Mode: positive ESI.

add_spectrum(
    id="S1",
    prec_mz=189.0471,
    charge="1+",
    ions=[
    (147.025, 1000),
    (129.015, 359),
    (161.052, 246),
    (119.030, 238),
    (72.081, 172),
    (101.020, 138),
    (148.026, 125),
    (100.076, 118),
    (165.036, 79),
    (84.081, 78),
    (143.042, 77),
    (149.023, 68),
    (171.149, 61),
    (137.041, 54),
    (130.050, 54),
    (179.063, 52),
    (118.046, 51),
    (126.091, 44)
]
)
Reads as magnesium adduct ion (MgC3H9N4O4+). A better scan would help confirm this. Confidence 0.69. RT = 16 s

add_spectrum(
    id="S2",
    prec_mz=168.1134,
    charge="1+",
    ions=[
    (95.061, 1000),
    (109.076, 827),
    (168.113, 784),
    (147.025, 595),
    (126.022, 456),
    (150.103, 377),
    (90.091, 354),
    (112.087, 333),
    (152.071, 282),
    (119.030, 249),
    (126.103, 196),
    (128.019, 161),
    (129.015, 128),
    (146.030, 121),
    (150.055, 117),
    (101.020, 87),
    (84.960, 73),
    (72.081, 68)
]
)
Likely formula C8H13N3O ([M+H]+, ion C8H14N3O+). Confidence 0.83. RT = 17 s.
Assigned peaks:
  72.081 = C4H10N+ (C4H4N2O lost)
  90.091 = C4H12NO+ (C4H2N2 lost)
  95.061 = C5H7N2+ (C3H7NO lost)
  109.076 = C6H9N2+ (C2H5NO lost)
  112.087 = C5H10N3+ (C3H4O lost)
  126.103 = C6H12N3+ (C2H2O lost)
  150.103 = C8H12N3+ (H2O lost)
  168.113 = C8H14N3O+ precursor

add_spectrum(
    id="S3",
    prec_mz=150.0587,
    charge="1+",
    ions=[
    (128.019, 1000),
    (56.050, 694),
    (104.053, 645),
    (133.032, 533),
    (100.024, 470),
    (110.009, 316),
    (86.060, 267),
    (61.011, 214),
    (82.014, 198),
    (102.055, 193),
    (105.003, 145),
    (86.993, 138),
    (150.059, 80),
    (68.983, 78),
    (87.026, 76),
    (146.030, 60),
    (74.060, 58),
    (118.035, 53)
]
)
[M+H]+ of C5H11NO2S: Methionine, CSCCC(N)C(=O)O. Likely class: Carboxylic acids and derivatives. Confidence 0.92. RT = 18 s.
Assigned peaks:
  56.050 = C3H6N+ (C2H6O2S lost)
  61.011 = C2H5S+ (C3H7NO2 lost)
  74.060 = C3H8NO+ (C2H4OS lost)
  86.060 = C4H8NO+ (CH4OS lost)
  87.026 = C4H7S+ (CH5NO2 lost)
  102.055 = C4H8NO2+ (CH4S lost)
  104.053 = C4H10NS+ (CH2O2 lost)
  133.032 = C5H9O2S+ (NH3 lost)
  150.059 = C5H12NO2S+ precursor
Structure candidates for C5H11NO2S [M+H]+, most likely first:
  Methionine, CSCCC(N)C(=O)O (0.92)
  something else (0.08)

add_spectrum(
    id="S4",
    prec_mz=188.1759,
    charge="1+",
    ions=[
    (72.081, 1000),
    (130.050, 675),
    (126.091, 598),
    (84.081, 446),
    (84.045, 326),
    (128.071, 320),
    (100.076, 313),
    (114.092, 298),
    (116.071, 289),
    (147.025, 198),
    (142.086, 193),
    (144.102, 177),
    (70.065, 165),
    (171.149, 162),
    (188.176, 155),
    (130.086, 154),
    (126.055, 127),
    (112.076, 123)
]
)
Likely formula C9H21N3O ([M+H]+, ion C9H22N3O+). RT = 18 s

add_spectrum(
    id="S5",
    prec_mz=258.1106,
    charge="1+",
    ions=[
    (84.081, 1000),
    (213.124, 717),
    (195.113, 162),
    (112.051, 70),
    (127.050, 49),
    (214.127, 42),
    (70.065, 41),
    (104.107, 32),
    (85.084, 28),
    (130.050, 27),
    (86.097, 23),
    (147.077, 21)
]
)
The ion is C8H21NO6P+. Likely class: Glycerophospholipids. A better scan would help confirm this. Confidence 0.98. RT = 19 s.
Assigned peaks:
  70.065 = C4H8N+
  84.081 = C5H10N+

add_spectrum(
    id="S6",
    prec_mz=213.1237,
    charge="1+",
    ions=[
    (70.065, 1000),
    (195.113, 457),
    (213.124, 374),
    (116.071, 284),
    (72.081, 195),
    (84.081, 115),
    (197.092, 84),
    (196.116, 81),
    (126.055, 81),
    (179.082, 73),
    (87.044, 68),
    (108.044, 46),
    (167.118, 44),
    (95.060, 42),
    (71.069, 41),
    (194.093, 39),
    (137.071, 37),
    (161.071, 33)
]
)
The ion is C10H17N2O3+. A better scan would help confirm this. Confidence 0.98. RT = 19 s.
Assigned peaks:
  70.065 = C4H8N+
  72.081 = C4H10N+
  84.081 = C5H10N+
  87.044 = C4H7O2+
  95.060 = C5H7N2+
  108.044 = C6H6NO+
  116.071 = C5H10NO2+ (C5H7NO lost)
  126.055 = C6H8NO2+ (C4H9NO lost)
  167.118 = C9H15N2O+ (CH2O2 lost)
  179.082 = C9H11N2O2+ (CH6O lost)
  195.113 = C10H15N2O2+ (H2O lost)
  197.092 = C9H13N2O3+ (CH4 lost)
  213.124 = C10H17N2O3+ precursor

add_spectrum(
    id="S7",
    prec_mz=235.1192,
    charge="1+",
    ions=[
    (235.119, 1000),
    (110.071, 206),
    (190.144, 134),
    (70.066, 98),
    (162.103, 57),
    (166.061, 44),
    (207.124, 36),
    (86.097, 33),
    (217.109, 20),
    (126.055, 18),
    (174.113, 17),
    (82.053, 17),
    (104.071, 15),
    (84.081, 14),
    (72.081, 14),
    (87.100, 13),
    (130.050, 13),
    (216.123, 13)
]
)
[M+H]+ of C11H14N4O2, probably Cyclo(his-pro), O=C1C(Cc2cnc[nH]2)N=C(O)C2CCCN12. Likely class: Carboxylic acids and derivatives. Confidence 0.86. RT = 19 s.
Assigned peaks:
  70.066 = C4H8N+ pyrrolinium (proline/pyrrolidine immonium)
  72.081 = C4H10N+
  84.081 = C5H10N+
  86.097 = C5H12N+
  104.071 = C4H10NO2+
  110.071 = C5H8N3+ histidine immonium
  126.055 = C6H8NO2+
  162.103 = C9H12N3+ (C2H3NO2 lost)
  166.061 = C7H8N3O2+ (C4H7N lost)
  207.124 = C10H15N4O+ (CO lost)
  217.109 = C11H13N4O+ (H2O lost)
  235.119 = C11H15N4O2+ precursor
Structure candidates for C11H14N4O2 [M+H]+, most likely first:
  Cyclo(his-pro), O=C1C(Cc2cnc[nH]2)N=C(O)C2CCCN12 (0.86)
  something else (0.14)

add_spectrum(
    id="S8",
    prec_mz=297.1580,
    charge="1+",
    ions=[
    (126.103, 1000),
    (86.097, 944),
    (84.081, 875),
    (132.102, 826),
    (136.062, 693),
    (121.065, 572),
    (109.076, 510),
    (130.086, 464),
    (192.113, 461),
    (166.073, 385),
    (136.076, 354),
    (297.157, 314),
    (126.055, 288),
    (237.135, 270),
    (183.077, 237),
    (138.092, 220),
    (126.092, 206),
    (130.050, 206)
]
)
Tentative composition C16H22N2NaO2+. Another ion of the same compound would help confirm this. Confidence 0.81. RT = 20 s.
Assigned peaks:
  84.081 = C5H10N+
  86.097 = C5H12N+
  109.076 = C6H9N2+
  121.065 = C8H9O+
  126.055 = C6H8NO2+
  126.092 = C7H12NO+
  130.050 = C6H7N2Na+•
  130.086 = C6H12NO2+
  132.102 = C6H14NO2+
  136.076 = C8H10NO+
  138.092 = C8H12NO+
  297.157 = C16H22N2NaO2+ precursor

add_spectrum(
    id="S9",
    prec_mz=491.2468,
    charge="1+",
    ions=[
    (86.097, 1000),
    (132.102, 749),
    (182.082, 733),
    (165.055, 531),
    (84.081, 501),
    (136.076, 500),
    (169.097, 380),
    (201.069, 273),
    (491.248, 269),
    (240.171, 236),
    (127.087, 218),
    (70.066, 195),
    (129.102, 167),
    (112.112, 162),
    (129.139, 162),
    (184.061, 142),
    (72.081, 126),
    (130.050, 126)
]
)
Small ions: 169.097 C8H13N2O2+, 136.076 C8H10NO+, 132.102 C6H14NO2+, 130.050 C5H8NO3+, 129.139 C7H17N2+, 129.102 C6H13N2O+, 127.087 C6H11N2O+, 112.112 C7H14N+, 86.097 C5H12N+, 84.081 C5H10N+, 72.081 C4H10N+, 70.066 C4H8N+. RT = 20 s

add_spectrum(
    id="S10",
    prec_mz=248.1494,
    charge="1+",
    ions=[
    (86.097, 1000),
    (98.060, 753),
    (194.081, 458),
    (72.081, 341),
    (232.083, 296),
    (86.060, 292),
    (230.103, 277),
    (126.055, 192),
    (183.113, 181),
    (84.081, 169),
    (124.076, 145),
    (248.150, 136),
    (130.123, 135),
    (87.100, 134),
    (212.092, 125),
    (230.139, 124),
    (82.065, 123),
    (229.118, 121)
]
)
Likely formula C11H21NO5 ([M+H]+, ion C11H22NO5+). Confidence 0.80. RT = 20 s.
Assigned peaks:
  72.081 = C4H10N+
  82.065 = C5H8N+
  84.081 = C5H10N+
  86.060 = C4H8NO+
  86.097 = C5H12N+
  98.060 = C5H8NO+
  124.076 = C7H10NO+
  126.055 = C6H8NO2+
  130.123 = C7H16NO+
  230.139 = C11H20NO4+ (H2O lost)
  248.150 = C11H22NO5+ precursor

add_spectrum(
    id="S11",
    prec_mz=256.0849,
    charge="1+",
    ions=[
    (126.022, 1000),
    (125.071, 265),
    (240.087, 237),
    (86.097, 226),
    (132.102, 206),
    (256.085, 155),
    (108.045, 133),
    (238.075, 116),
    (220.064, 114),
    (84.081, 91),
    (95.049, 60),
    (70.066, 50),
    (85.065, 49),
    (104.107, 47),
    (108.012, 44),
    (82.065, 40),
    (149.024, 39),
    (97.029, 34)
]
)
[M+H]+ of C8H17NO6S; best candidate, uncertain: CC(C)(CO)C(O)C(=O)NCCS(=O)(=O)O. Confidence 0.56. RT = 21 s.
Assigned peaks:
  70.066 = C4H8N+
  84.081 = C5H10N+
  85.065 = C5H9O+
  86.097 = C5H12N+
  95.049 = C6H7O+
  104.107 = C5H14NO+
  108.012 = C2H6NO2S+
  108.045 = C6H6NO+
  126.022 = C2H8NO3S+
  132.102 = C6H14NO2+
  220.064 = C8H14NO4S+ (2 H2O lost)
  238.075 = C8H16NO5S+ (H2O lost)
  256.085 = C8H18NO6S+ precursor
Structure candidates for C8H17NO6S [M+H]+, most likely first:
  CC(C)(CO)C(O)C(=O)NCCS(=O)(=O)O (0.56)
  something else (0.44)

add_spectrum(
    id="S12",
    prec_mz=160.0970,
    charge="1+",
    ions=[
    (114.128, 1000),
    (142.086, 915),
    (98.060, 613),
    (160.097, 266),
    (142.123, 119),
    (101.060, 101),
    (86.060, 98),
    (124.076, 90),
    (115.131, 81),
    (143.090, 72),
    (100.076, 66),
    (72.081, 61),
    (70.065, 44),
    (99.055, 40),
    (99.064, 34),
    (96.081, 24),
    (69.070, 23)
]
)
Likely formula C7H13NO3 ([M+H]+, ion C7H14NO3+). Likely class: Pyrrolidines. Confidence 0.98. RT = 22 s.
Assigned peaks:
  70.065 = C4H8N+ (C3H6O3 lost)
  72.081 = C4H10N+ (C3H4O3 lost)
  86.060 = C4H8NO+ (C3H6O2 lost)
  98.060 = C5H8NO+ (C2H6O2 lost)
  100.076 = C5H10NO+ (C2H4O2 lost)
  101.060 = C5H9O2+ (C2H5NO lost)
  124.076 = C7H10NO+ (2 H2O lost)
  142.086 = C7H12NO2+ (H2O lost)
  160.097 = C7H14NO3+ precursor
Structure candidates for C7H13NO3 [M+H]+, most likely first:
  1-(2,3-dihydroxypropyl)pyrrolidin-2-one, O=C1CCCN1CC(O)CO (in silico) (0.19)
  something else (0.81)

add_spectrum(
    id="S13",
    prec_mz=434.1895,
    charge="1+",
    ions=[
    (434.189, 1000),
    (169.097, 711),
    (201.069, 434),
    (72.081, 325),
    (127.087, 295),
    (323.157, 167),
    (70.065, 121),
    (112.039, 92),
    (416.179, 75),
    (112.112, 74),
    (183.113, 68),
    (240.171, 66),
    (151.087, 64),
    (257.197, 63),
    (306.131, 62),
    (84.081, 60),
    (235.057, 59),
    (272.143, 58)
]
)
Likely formula C17H31N5O4S2 ([M+H]+, ion C17H32N5O4S2+). Likely class: Carboxylic acids and derivatives. Confidence 0.87. RT = 22 s.
Assigned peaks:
  70.065 = C4H8N+
  72.081 = C4H10N+
  84.081 = C5H10N+
  112.039 = C5H6NO2+
  112.112 = C7H14N+
  127.087 = C6H11N2O+
  151.087 = C8H11N2O+
  169.097 = C8H13N2O2+
  183.113 = C9H15N2O2+
  240.171 = C12H22N3O2+
  257.197 = C12H25N4O2+
  272.143 = C12H22N3O2S+
  306.131 = C12H24N3O2S2+
  323.157 = C12H27N4O2S2+
  416.179 = C17H30N5O3S2+ (H2O lost)
  434.189 = C17H32N5O4S2+ precursor

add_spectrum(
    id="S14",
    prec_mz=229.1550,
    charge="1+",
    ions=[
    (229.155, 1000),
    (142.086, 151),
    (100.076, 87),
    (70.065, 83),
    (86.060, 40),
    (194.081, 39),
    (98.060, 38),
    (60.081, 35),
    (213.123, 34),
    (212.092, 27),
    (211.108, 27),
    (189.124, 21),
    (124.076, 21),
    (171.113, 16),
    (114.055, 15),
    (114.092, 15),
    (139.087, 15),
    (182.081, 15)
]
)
[M]+ of C11H21N2O3, probably Tmap, CC(C(=O)N1CCCC1C(=O)[O-])[N+](C)(C)C. Confidence 0.75. RT = 23 s.
Assigned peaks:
  60.081 = C3H10N+ protonated trimethylamine
  70.065 = C4H8N+ pyrrolinium (proline/pyrrolidine immonium)
  86.060 = C4H8NO+
  98.060 = C5H8NO+
  100.076 = C5H10NO+
  114.055 = C5H8NO2+
  114.092 = C6H12NO+
  124.076 = C7H10NO+
  139.087 = C7H11N2O+ (C4H10O2 lost)
  142.086 = C7H12NO2+ (C4H9NO lost)
  171.113 = C8H15N2O2+ (C3H6O lost)
  189.124 = C8H17N2O3+ (C3H4 lost)
  213.123 = C10H17N2O3+ (CH4 lost)
  229.155 = C11H21N2O3+ precursor
Structure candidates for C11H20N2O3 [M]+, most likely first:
  Tmap, CC(C(=O)N1CCCC1C(=O)[O-])[N+](C)(C)C (0.75)
  something else (0.25)

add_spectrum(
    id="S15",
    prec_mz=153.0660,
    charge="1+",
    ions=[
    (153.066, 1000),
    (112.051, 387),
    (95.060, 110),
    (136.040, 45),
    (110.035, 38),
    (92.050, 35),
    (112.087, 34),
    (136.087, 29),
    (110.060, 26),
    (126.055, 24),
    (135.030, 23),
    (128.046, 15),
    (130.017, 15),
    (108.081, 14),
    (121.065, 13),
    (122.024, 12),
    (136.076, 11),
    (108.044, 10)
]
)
The ion is C7H9N2O2+. RT = 23 s

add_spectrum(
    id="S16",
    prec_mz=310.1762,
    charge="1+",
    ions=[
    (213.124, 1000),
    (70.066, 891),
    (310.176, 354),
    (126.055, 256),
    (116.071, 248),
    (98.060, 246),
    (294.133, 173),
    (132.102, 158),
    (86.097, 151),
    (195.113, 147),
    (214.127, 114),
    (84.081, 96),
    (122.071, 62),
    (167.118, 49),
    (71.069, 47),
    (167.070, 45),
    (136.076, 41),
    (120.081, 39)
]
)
Likely Pro-Pro-Pro, O=C(O)C1CCCN1C(=O)C1CCCN1C(=O)C1CCCN1 or a close isomer (C15H23N3O4, [M+H]+). Confidence 0.76. RT = 24 s.
Assigned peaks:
  70.066 = C4H8N+
  84.081 = C5H10N+
  86.097 = C5H12N+
  98.060 = C5H8NO+
  116.071 = C5H10NO2+
  122.071 = C6H8N3+
  126.055 = C6H8NO2+
  132.102 = C6H14NO2+
  136.076 = C8H10NO+
  167.070 = C9H11O3+
  167.118 = C9H15N2O+
  195.113 = C10H15N2O2+
  213.124 = C10H17N2O3+ (C5H7NO lost)
  310.176 = C15H24N3O4+ precursor
Structure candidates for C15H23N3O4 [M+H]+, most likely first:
  Pro-Pro-Pro, O=C(O)C1CCCN1C(=O)C1CCCN1C(=O)C1CCCN1 (0.76)
  something else (0.24)

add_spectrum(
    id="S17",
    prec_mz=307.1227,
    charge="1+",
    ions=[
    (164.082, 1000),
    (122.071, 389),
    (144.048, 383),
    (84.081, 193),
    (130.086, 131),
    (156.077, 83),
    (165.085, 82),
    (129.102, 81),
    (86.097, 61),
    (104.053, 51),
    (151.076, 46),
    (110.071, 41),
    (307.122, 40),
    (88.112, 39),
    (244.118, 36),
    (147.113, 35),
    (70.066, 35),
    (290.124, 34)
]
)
Likely formula C14H19N4O2S ([M]+, ion C14H19N4O2S+). Confidence 0.86. RT = 24 s.
Assigned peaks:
  84.081 = C5H10N+
  86.097 = C5H12N+
  104.053 = C4H10NS+
  110.071 = C5H8N3+
  122.071 = C6H8N3+
  129.102 = C6H13N2O+
  130.086 = C6H12NO2+
  144.048 = C6H10NOS+
  151.076 = C9H11O2+
  156.077 = C6H10N3O2+
  164.082 = C8H10N3O+
  307.122 = C14H19N4O2S+ precursor
Structure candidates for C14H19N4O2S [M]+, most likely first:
  CC(=O)Nc1nc(C)ncc1C[n+]1csc(CCO)c1C (in silico) (0.16)
  CC(=O)OCCc1sc[n+](Cc2cnc(C)nc2N)c1C (0.08)
  CC(=O)Nc1ccc(C[n+]2csc(CCO)c2C)c(N)n1 (0.05)
  something else (0.71)

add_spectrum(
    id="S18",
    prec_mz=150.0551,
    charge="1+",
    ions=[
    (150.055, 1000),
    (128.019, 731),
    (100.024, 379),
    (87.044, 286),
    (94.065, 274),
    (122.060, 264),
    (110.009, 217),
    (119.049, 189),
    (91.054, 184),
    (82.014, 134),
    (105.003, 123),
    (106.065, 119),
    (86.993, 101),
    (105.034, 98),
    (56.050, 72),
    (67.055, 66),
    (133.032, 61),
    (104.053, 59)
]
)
Tentative composition C8H8NO2+. RT = 25 s

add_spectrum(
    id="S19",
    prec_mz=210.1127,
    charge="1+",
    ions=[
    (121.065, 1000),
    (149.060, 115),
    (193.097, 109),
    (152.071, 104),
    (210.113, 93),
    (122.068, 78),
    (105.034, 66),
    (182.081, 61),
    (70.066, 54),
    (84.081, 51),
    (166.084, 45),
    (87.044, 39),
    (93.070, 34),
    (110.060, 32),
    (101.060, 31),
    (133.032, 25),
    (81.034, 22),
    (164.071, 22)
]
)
Likely formula C11H15NO3 ([M+H]+, ion C11H16NO3+). Confidence 0.72. RT = 26 s.
Assigned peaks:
  70.066 = C4H8N+
  84.081 = C5H10N+
  105.034 = C7H5O+
  121.065 = C8H9O+ (C3H7NO2 lost)
  149.060 = C9H9O2+ (C2H7NO lost)
  152.071 = C8H10NO2+ (C3H6O lost)
  182.081 = C9H12NO3+ (C2H4 lost)
  210.113 = C11H16NO3+ precursor

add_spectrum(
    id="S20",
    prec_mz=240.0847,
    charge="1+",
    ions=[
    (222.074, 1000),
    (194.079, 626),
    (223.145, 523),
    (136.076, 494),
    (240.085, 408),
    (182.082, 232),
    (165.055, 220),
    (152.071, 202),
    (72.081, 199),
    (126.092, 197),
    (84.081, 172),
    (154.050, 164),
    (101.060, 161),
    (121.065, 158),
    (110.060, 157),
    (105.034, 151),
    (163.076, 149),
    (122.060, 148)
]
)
Likely formula C9H15NO5 ([M+Na]+, ion C9H15NNaO5+). Confidence 0.79. RT = 27 s.
Assigned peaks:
  72.081 = C4H10N+
  84.081 = C5H10N+
  101.060 = C5H9O2+
  105.034 = C7H5O+
  110.060 = C6H8NO+
  121.065 = C8H9O+
  122.060 = C7H8NO+
  126.092 = C7H12NO+
  136.076 = C8H10NO+
  152.071 = C8H10NO2+ (CH5NaO3 lost)
  154.050 = C7H8NO3+ (C2H7NaO2 lost)
  165.055 = C9H9O3+ (H6NNaO2 lost)
  182.082 = C9H12NO3+ (H3NaO2 lost)
  194.079 = C8H13NNaO3+ (CH2O2 lost)
  222.074 = C9H13NNaO4+ (H2O lost)
  240.085 = C9H15NNaO5+ precursor

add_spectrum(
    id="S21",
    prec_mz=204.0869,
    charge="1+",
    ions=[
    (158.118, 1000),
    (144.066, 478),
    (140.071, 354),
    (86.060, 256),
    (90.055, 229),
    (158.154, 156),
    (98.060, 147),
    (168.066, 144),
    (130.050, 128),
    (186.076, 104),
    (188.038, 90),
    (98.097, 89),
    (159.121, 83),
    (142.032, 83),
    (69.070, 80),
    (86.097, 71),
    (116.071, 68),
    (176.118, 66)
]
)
Likely formula C8H13NO5 ([M+H]+, ion C8H14NO5+). Confidence 0.98. RT = 27 s.
Assigned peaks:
  69.070 = C5H9+
  86.060 = C4H8NO+
  86.097 = C5H12N+
  90.055 = C3H8NO2+
  98.060 = C5H8NO+
  98.097 = C6H12N+
  116.071 = C5H10NO2+ (C3H4O3 lost)
  130.050 = C5H8NO3+ (C3H6O2 lost)
  140.071 = C7H10NO2+ (CH2O2 + H2O lost)
  144.066 = C6H10NO3+ (C2H4O2 lost)
  168.066 = C8H10NO3+ (2 H2O lost)
  186.076 = C8H12NO4+ (H2O lost)

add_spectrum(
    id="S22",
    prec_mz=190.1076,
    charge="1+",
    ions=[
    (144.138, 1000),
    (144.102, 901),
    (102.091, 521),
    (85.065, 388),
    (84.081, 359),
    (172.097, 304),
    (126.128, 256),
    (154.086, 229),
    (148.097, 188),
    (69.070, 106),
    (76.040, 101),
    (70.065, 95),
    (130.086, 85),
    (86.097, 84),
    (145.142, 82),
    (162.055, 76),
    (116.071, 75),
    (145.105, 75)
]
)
The ion is C8H16NO4+. Confidence 1.00. RT = 27 s.
Assigned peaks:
  69.070 = C5H9+
  70.065 = C4H8N+
  76.040 = C2H6NO2+
  84.081 = C5H10N+
  85.065 = C5H9O+
  86.097 = C5H12N+
  102.091 = C5H12NO+ (C3H4O3 lost)
  116.071 = C5H10NO2+ (C3H6O2 lost)
  130.086 = C6H12NO2+ (C2H4O2 lost)
  144.102 = C7H14NO2+ (CH2O2 lost)
  148.097 = C6H14NO3+ (C2H2O lost)
  154.086 = C8H12NO2+ (2 H2O lost)
  172.097 = C8H14NO3+ (H2O lost)

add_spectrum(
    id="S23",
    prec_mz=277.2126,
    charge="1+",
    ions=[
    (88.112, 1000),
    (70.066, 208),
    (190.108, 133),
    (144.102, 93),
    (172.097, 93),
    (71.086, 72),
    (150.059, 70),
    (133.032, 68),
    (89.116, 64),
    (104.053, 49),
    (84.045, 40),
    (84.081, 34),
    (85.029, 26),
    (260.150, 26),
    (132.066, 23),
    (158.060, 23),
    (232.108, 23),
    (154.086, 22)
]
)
Candidate ion formulas, none certain: C13H29N2O4+ (61% of fragment height). Small ions: 144.102 C7H14NO2+, 88.112 C5H14N+, 71.086 C5H11+, 70.066 C4H8N+. RT = 28 s

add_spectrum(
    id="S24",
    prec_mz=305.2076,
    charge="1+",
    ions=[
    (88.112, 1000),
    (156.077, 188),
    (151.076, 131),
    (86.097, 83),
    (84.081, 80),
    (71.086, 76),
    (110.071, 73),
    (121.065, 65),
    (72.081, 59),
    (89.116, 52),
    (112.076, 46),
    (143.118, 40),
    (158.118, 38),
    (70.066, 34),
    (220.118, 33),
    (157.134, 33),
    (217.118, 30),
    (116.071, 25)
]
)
Candidate ion formulas, none certain: C14H29N2O5+ (83% of fragment height). Small ions: 110.071 C5H8N3+, 88.112 C5H14N+, 86.097 C5H12N+, 84.081 C5H10N+, 72.081 C4H10N+, 71.086 C5H11+. RT = 28 s

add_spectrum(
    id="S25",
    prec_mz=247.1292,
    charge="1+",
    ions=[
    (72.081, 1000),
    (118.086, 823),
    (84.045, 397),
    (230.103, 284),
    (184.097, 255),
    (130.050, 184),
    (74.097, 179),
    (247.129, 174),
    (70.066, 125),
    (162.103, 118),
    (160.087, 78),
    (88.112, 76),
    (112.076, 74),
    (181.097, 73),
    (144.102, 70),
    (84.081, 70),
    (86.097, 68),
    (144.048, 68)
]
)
[M+H]+ of C10H18N2O5; best candidate, uncertain: gamma-glutamylvaline, CC(C)C(NC(=O)CCC(N)C(=O)O)C(=O)O. Confidence 0.66. RT = 28 s.
Assigned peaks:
  70.066 = C4H8N+
  72.081 = C4H10N+
  74.097 = C4H12N+
  84.045 = C4H6NO+
  84.081 = C5H10N+
  86.097 = C5H12N+
  88.112 = C5H14N+
  112.076 = C6H10NO+
  118.086 = C5H12NO2+
  130.050 = C5H8NO3+
  144.102 = C7H14NO2+
  181.097 = C9H13N2O2+ (CH6O3 lost)
  184.097 = C9H14NO3+ (CH5NO2 lost)
  230.103 = C10H16NO5+ (NH3 lost)
  247.129 = C10H19N2O5+ precursor
Structure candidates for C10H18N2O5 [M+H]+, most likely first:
  gamma-glutamylvaline, CC(C)C(NC(=O)CCC(N)C(=O)O)C(=O)O (0.66)
  2-amino-5-[[(1S)-1-carboxybutyl]amino]-5-oxopentanoic acid, CCCC(NC(=O)CCC(N)C(=O)O)C(=O)O (0.04)
  something else (0.30)

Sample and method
Organism: Mus musculus
Mass spectrometer: Q Exactive
Study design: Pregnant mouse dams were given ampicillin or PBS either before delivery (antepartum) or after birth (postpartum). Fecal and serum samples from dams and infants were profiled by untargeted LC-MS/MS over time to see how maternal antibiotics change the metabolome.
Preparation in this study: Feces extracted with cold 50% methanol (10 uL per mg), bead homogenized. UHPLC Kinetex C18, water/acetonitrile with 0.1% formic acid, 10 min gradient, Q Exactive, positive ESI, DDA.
Method: C18 positive mode DDA Q Exactive
Material: feces
Project: Maternal Infant Mouse Antibiotics
